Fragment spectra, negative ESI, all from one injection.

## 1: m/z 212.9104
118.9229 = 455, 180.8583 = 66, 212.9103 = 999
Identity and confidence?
Likely inorganic or metal-containing ion. Elutes at 12.4 min. Energy setting: 21.5.

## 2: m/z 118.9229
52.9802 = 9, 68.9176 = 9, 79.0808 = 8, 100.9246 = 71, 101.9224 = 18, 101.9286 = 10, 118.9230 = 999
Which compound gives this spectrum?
Likely inorganic or metal-containing ion. Elutes at 12.4 min. Energy setting: 21.5.

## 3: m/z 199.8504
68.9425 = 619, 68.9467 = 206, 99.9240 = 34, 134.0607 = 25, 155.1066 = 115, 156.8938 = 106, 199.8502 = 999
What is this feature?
Likely inorganic or metal-containing ion. A better scan would help confirm this. Elutes at 12.4 min. Energy setting: 21.5.

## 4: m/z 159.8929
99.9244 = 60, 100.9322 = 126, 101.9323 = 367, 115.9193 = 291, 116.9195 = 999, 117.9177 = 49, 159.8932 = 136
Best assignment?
Likely inorganic or metal-containing ion. The spectrum may be mixed. Elutes at 12.4 min. Energy setting: 21.5.

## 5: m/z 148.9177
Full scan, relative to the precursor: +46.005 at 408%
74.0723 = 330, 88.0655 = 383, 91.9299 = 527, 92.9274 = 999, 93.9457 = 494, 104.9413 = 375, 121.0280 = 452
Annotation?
Likely inorganic or metal-containing ion. A better scan would help confirm this. Elutes at 12.4 min. Energy setting: 21.5.

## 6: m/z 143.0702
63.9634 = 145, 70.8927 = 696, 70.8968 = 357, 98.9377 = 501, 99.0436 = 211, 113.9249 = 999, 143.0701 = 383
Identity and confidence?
Likely inorganic or metal-containing ion. A better scan would help confirm this. The spectrum may be mixed. Elutes at 12.4 min. Energy setting: 21.5.

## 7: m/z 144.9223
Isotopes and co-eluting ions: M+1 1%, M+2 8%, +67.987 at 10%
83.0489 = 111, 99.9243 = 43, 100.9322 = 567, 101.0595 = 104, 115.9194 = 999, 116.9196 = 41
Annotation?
Likely inorganic or metal-containing ion. Elutes at 12.4 min. Energy setting: 21.5.

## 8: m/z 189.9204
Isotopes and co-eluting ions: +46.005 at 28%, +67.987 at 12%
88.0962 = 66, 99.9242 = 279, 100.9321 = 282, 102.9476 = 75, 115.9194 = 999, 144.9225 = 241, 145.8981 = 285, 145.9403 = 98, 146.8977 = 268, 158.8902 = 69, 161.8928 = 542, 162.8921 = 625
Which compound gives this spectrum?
Likely inorganic or metal-containing ion. Elutes at 12.4 min. Energy setting: 21.5.

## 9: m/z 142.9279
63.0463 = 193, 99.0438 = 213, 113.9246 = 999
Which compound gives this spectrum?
Likely inorganic or metal-containing ion. A better scan would help confirm this. Elutes at 12.4 min. Energy setting: 21.5.

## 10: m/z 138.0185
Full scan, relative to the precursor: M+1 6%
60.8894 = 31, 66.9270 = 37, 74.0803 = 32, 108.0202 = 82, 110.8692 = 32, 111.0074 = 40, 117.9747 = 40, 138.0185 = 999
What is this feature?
Likely inorganic or metal-containing ion. A better scan would help confirm this. Elutes at 12.4 min. Energy setting: 21.5.

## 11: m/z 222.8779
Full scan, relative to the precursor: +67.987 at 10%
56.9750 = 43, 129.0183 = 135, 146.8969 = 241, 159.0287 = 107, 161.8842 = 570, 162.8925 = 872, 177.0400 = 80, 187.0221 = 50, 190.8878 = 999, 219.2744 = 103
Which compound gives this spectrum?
Likely inorganic or metal-containing ion. Elutes at 12.4 min. Energy setting: 21.5.

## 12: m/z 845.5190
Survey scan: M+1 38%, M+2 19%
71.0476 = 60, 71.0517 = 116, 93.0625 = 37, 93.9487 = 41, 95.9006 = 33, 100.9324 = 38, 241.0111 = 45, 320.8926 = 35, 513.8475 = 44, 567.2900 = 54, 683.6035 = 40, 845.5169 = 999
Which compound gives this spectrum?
Best ion formula, uncertain: C44H78O13P-. Elutes at 12.4 min. Energy setting: 21.5.

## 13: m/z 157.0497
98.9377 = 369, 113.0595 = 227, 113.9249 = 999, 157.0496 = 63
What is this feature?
Likely inorganic or metal-containing ion. The spectrum may be mixed. Elutes at 12.4 min. Energy setting: 21.5.

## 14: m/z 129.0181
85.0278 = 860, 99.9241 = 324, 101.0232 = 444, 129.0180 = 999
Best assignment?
Likely inorganic or metal-containing ion. A better scan would help confirm this. The spectrum may be mixed. Elutes at 12.5 min. Energy setting: 21.5.

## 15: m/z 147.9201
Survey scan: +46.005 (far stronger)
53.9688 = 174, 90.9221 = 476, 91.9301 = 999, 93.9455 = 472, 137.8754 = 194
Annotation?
Likely inorganic or metal-containing ion. Elutes at 12.5 min. Energy setting: 21.5.

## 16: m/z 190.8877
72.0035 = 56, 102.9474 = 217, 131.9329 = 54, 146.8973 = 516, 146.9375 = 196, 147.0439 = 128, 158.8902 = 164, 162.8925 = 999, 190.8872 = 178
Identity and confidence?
Likely inorganic or metal-containing ion. The spectrum may be mixed. Elutes at 12.5 min. Energy setting: 21.5.

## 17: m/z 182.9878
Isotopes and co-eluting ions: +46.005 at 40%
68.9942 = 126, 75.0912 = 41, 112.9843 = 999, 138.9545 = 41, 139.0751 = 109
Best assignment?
Likely inorganic or metal-containing ion. A better scan would help confirm this. Elutes at 12.5 min. Energy setting: 21.5.

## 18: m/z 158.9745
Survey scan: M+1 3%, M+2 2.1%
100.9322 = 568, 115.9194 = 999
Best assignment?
Likely inorganic or metal-containing ion. Elutes at 12.5 min. Energy setting: 21.5.

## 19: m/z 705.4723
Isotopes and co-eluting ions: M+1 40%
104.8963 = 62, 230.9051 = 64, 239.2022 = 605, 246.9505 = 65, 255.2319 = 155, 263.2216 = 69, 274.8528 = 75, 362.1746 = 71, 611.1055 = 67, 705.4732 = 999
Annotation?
Best ion formula, uncertain: C37H70O10P-. Elutes at 12.5 min. Energy setting: 21.5.
Peak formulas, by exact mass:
- 239.2022 = C15H27O2-
- 255.2319 = C16H31O2-
- 705.4732 = C37H70O10P- (precursor)

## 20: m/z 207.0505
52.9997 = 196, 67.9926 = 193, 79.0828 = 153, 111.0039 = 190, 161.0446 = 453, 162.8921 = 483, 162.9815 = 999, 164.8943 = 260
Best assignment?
Likely inorganic or metal-containing ion. The spectrum may be mixed. Elutes at 12.5 min. Energy setting: 21.5.

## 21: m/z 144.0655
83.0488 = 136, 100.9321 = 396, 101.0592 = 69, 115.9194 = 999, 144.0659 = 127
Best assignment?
Likely inorganic or metal-containing ion. Elutes at 12.5 min. Energy setting: 21.5.

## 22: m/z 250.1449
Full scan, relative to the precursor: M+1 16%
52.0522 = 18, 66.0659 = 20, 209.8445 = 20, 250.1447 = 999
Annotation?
Likely inorganic or metal-containing ion. A better scan would help confirm this. Elutes at 12.5 min. Energy setting: 21.5.

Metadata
Source: Solanum lycopersicum
Acquired on: Thermo Q Exactive Plus Orbitrap
Study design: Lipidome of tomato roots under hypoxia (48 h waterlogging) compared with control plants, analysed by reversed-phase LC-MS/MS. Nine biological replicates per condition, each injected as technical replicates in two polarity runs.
Sample: strain: Moneymaker; treatment: control (no waterlogging); extract: isopropanol/chloroform/methanol lipid extraction; method: C30 reversed phase, negative mode; material: roots
Dataset: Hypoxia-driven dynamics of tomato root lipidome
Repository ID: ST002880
